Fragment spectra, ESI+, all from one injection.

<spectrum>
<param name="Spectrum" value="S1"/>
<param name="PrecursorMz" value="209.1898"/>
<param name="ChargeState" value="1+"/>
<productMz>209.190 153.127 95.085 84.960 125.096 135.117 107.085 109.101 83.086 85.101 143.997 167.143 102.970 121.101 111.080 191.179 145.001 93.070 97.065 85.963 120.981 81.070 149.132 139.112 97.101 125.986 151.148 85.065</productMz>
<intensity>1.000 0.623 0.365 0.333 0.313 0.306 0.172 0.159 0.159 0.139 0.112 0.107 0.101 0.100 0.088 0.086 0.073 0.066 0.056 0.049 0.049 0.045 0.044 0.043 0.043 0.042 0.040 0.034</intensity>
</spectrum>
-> Composition C14H25O+; not identified further. (p = 1.00). RT 9.4 min.
Chance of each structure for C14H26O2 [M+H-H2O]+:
2,4,7,9-Tetramethyl-5-decyne-4,7-diol, CC(C)CC(C)(O)C#CC(C)(O)CC(C)C 30%
not listed 70%
Peak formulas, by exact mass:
81.070 C6H9+ (loss of C8H16O)
83.086 C6H11+ (loss of C8H14O)
85.065 C5H9O+ (loss of C9H16)
85.101 C6H13+ (loss of C8H12O)
93.070 C7H9+ (loss of C7H16O)
95.085 C7H11+ (loss of C7H14O)
97.065 C6H9O+ (loss of C8H16)
97.101 C7H13+ (loss of C7H12O)
107.085 C8H11+ (loss of C6H14O)
109.101 C8H13+ (loss of C6H12O)
111.080 C7H11O+ (loss of C7H14)
121.101 C9H13+ (loss of C5H12O)
125.096 C8H13O+ (loss of C6H12)
135.117 C10H15+ (loss of C4H10O)
139.112 C9H15O+ (loss of C5H10)
149.132 C11H17+ (loss of C3H8O)
151.148 C11H19+ (loss of C3H6O)
153.127 C10H17O+ (loss of C4H8)
167.143 C11H19O+ (loss of C3H6)
191.179 C14H23+ (loss of H2O)
209.190 C14H25O+ precursor

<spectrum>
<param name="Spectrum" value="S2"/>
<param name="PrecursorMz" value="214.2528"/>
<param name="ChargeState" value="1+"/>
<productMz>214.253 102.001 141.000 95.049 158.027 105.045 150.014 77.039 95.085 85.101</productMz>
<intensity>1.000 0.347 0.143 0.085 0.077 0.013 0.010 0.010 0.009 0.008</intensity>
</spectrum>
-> Tentative composition C14H32N+. This scan alone may not settle the call. RT 9.5 min.

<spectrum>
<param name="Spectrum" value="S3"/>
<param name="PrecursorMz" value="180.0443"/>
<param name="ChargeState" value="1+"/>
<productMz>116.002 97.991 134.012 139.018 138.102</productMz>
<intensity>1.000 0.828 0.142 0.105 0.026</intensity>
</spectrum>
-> Probably not a sample metabolite as such: calcium adduct ion, CaC6H10N3O+. (p = 0.90). RT 9.5 min.

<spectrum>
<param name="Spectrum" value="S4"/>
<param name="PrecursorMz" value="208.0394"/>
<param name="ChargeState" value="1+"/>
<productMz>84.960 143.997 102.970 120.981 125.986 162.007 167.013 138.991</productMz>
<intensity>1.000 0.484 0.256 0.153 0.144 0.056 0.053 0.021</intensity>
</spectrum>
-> Probably not a sample metabolite as such: calcium adduct ion, CaC7H10N3O2+. (p = 0.80). RT 9.5 min.

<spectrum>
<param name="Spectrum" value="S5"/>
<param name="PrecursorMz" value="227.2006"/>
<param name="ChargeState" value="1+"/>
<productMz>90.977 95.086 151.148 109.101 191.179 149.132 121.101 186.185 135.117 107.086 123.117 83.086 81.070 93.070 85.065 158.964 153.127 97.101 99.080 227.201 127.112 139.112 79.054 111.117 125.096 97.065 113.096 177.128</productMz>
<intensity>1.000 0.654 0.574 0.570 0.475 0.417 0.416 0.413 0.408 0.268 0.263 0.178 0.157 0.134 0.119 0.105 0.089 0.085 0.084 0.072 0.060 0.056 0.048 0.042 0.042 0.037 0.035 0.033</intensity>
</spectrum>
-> C14H27O2+; most likely C14H26O2 as [M+H]+. No structure assigned. (p = 0.96). RT 9.7 min.
Peak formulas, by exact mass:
79.054 C6H7+ (loss of C8H20O2)
81.070 C6H9+ (loss of C8H18O2)
83.086 C6H11+ (loss of C8H16O2)
85.065 C5H9O+ (loss of C9H18O)
93.070 C7H9+ (loss of C7H18O2)
95.086 C7H11+ (loss of C7H16O2)
97.101 C7H13+ (loss of C7H14O2)
99.080 C6H11O+ (loss of C8H16O)
107.086 C8H11+ (loss of C6H16O2)
109.101 C8H13+ (loss of C6H14O2)
111.117 C8H15+ (loss of C6H12O2)
121.101 C9H13+ (loss of C5H14O2)
123.117 C9H15+ (loss of C5H12O2)
125.096 C8H13O+ (loss of C6H14O)
127.112 C8H15O+ (loss of C6H12O)
139.112 C9H15O+ (loss of C5H12O)
149.132 C11H17+ (loss of C3H10O2)
151.148 C11H19+ (loss of C3H8O2)
153.127 C10H17O+ (loss of C4H10O)
191.179 C14H23+ (loss of 2 H2O)
227.201 C14H27O2+ precursor

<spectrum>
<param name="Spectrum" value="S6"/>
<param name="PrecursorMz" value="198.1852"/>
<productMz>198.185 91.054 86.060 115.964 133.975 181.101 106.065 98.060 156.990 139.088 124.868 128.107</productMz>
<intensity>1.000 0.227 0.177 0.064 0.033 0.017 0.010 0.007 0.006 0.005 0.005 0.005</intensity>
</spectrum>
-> Tentatively N-Octyl-2-pyrrolidone, CCCCCCCCN1CCCC1=O (C12H23NO, [M+H]+). (p = 0.68). RT 9.8 min.
Chance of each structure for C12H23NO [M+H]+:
N-Octyl-2-pyrrolidone, CCCCCCCCN1CCCC1=O 68%
N-octylbut-2-enamide, CC=CC(=O)NCCCCCCCC 4%
not listed 28%
Peak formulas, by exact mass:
86.060 C4H8NO+ (loss of C8H16)
91.054 C7H7+ (loss of C5H17NO)
198.185 C12H24NO+ precursor

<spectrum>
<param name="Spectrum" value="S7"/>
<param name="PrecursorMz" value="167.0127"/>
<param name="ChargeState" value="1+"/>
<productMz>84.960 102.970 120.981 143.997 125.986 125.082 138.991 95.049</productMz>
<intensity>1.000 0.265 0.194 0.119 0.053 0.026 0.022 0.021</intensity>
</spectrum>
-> Reads as inorganic or metal-containing ion. (p = 0.80). RT 9.9 min.

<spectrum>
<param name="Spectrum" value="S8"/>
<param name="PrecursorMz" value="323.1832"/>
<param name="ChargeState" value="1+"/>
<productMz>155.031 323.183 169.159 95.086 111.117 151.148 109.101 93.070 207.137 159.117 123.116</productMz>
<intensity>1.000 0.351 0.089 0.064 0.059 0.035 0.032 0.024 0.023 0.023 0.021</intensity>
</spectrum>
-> Tentative composition C16H28NaO5+. (p = 0.66). RT 9.9 min.
Peak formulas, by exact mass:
95.086 C7H11+
111.117 C8H15+
155.031 C5H8NaO4+ (loss of C11H20O)
169.159 C11H21O+ (loss of C5H7NaO4)
323.183 C16H28NaO5+ precursor

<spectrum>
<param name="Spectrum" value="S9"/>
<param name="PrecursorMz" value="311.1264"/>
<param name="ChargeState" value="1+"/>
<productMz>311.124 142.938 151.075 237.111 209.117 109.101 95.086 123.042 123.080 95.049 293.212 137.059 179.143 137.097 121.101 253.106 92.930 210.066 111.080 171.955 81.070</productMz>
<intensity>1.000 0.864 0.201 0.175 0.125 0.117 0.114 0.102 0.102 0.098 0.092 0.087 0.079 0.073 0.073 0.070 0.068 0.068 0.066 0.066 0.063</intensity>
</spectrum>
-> Fragments with one fitting formula: 123.080 C8H11O+, 121.101 C9H13+, 111.080 C7H11O+, 109.101 C8H13+, 95.086 C7H11+, 95.049 C6H7O+, 81.070 C6H9+. No confident formula. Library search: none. RT 10.0 min.

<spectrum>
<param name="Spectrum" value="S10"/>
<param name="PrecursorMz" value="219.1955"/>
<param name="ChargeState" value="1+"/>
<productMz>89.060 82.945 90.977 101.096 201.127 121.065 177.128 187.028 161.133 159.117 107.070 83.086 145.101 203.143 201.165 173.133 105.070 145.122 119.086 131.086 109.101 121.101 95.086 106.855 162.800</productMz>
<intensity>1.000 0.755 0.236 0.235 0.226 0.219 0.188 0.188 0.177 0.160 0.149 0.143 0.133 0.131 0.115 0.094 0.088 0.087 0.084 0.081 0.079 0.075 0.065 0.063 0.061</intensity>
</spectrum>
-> Composition C12H27O3+; not identified further. This scan alone may not settle the call. RT 10.0 min.

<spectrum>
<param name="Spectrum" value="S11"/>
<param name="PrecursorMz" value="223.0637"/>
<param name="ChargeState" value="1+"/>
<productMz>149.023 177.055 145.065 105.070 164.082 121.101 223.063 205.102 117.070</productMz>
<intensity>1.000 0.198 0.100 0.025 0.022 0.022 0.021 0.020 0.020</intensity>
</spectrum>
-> Probably not a sample metabolite as such: calcium adduct ion, CaC10H15O3+. (p = 0.57). RT 10.0 min.

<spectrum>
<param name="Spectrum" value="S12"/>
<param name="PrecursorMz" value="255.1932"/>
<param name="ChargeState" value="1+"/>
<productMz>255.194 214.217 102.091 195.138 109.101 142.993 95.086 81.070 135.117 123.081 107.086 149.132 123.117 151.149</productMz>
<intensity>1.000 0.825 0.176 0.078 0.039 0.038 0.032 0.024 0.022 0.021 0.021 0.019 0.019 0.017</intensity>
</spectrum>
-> Tentative composition C13H28NaO3+. This ion alone may not settle the call. RT 10.0 min.

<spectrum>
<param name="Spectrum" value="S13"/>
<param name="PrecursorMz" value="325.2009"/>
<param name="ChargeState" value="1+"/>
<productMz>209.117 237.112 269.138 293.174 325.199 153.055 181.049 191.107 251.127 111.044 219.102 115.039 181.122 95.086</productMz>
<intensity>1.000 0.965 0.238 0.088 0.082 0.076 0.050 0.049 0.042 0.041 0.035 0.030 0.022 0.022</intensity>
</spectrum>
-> C18H29O5+; most likely C18H28O5 as [M+H]+. No structure assigned. (p = 0.84). RT 10.1 min.
Peak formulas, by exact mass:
111.044 C6H7O2+
153.055 C8H9O3+ (loss of C10H20O2)
181.049 C9H9O4+ (loss of C9H20O)
191.107 C12H15O2+ (loss of C6H14O3)
209.117 C12H17O3+ (loss of C6H12O2)
237.112 C13H17O4+ (loss of C5H12O)
251.127 C14H19O4+ (loss of C4H10O)
269.138 C14H21O5+ (loss of C4H8)
293.174 C17H25O4+ (loss of CH4O)
325.199 C18H29O5+ precursor

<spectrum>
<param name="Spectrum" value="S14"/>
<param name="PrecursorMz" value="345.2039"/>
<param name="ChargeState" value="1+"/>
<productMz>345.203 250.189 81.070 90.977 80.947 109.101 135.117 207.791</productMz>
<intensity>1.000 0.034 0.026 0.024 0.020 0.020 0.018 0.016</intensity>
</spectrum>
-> Tentative composition C19H30NaO4+. (p = 0.71). RT 10.2 min.
Chance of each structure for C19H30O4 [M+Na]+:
4-(12-hydroxydodecoxy)benzoic acid, O=C(O)c1ccc(OCCCCCCCCCCCCO)cc1 12%
not listed 88%
Peak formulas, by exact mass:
81.070 C6H9+
109.101 C8H13+
135.117 C10H15+
345.203 C19H30NaO4+ precursor

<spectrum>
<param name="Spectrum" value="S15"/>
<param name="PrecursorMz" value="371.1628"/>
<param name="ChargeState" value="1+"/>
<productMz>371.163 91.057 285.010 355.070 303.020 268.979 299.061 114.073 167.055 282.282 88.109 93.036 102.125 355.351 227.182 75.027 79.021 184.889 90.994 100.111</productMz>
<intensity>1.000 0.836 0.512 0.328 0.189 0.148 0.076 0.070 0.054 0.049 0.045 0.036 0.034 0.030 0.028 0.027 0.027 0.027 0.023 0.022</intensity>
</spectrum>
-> Reads as siloxane background ion. (p = 0.95). RT 10.3 min.

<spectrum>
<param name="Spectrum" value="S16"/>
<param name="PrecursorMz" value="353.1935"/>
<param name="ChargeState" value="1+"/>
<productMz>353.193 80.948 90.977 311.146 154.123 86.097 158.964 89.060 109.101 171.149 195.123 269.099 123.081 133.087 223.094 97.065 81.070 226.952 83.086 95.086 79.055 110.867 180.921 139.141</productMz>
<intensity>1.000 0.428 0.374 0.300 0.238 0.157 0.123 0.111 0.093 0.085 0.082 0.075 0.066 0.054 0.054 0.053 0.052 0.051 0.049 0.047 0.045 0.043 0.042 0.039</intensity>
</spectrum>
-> Mass differences fit C3H6 to 311.146. Fragments with one fitting formula: 171.149 C9H19N2O+, 154.123 C9H16NO+, 133.087 C6H13O3+, 123.081 C8H11O+, 109.101 C8H13+, 97.065 C6H9O+, 95.086 C7H11+, 89.060 C4H9O2+, 86.097 C5H12N+, 83.086 C6H11+, 81.070 C6H9+, 79.055 C6H7+. No confident formula. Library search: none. RT 10.4 min.

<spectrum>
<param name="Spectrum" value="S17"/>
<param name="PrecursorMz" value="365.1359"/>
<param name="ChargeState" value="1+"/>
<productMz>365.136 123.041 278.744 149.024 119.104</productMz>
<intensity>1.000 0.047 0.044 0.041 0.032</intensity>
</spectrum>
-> Tentative composition C20H22NaO5+. (p = 0.89). RT 10.4 min.
Peak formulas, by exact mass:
123.041 C5H8NaO2+
149.024 C8H5O3+
365.136 C20H22NaO5+ precursor

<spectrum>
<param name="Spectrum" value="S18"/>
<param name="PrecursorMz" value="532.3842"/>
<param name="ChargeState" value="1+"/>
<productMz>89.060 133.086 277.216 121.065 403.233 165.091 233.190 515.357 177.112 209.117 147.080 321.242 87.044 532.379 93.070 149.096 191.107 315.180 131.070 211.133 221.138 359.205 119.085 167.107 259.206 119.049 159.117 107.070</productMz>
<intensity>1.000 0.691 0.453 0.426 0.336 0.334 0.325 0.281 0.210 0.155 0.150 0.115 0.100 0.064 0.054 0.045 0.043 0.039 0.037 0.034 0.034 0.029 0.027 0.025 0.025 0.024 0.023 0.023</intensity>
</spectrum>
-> [M+NH4]+ of C28H50O8, probably CC(C)(C)CC(C)(C)c1ccc(OCCOCCOCCOCCOCCOCCOCCO)cc1. Likely class: Benzene and substituted derivatives. (p = 0.74). RT 10.4 min.
Chance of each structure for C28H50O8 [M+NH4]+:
CC(C)(C)CC(C)(C)c1ccc(OCCOCCOCCOCCOCCOCCOCCO)cc1 74%
not listed 26%
Peak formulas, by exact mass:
87.044 C4H7O2+
93.070 C7H9+
121.065 C8H9O+
147.080 C10H11O+
149.096 C10H13O+
165.091 C10H13O2+
191.107 C12H15O2+
209.117 C12H17O3+
233.190 C16H25O+ from *CCOc1ccc(C(C)(C)CC(C)(C)C)cc1
277.216 C18H29O2+ from *CCOCCOc1ccc(C(C)(C)CC(C)(C)C)cc1
403.233 C20H35O8+ from *c1ccc(OCCOCCOCCOCCOCCOCCOCCO)cc1
515.357 C28H51O8+ (loss of NH3)
532.379 C28H54NO8+ precursor

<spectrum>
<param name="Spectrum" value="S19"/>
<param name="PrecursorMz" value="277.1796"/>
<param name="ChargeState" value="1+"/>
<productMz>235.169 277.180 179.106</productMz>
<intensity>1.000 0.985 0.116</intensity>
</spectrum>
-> C17H25O3+; most likely C17H24O3 as [M+H]+. No structure assigned. (p = 0.74). RT 10.5 min.
Chance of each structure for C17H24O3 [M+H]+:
(3,6-ditert-butyl-2-formylphenyl) acetate, CC(=O)Oc1c(C(C)(C)C)ccc(C(C)(C)C)c1C=O 9%
(2,6-ditert-butyl-4-formylphenyl) acetate, CC(=O)Oc1c(C(C)(C)C)cc(C=O)cc1C(C)(C)C 4%
CC(=O)OC=C1C=C(C(C)(C)C)C(=O)C(C(C)(C)C)=C1 3%
not listed 84%
Peak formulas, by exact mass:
179.106 C11H15O2+ (loss of C6H10O)
235.169 C15H23O2+ (loss of C2H2O)
277.180 C17H25O3+ precursor

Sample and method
Source given for the study: environmental samples
Mass spectrometer: Q Exactive
Study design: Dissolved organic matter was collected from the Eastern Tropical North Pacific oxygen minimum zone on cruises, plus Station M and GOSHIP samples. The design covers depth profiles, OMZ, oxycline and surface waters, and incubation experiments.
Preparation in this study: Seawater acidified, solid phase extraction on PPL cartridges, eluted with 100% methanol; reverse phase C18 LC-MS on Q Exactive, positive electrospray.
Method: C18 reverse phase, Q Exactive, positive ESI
Extract: solid phase extraction (PPL), methanol
Material: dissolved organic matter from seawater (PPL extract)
Dataset: Lab ETNP 2017 and 2018
MassIVE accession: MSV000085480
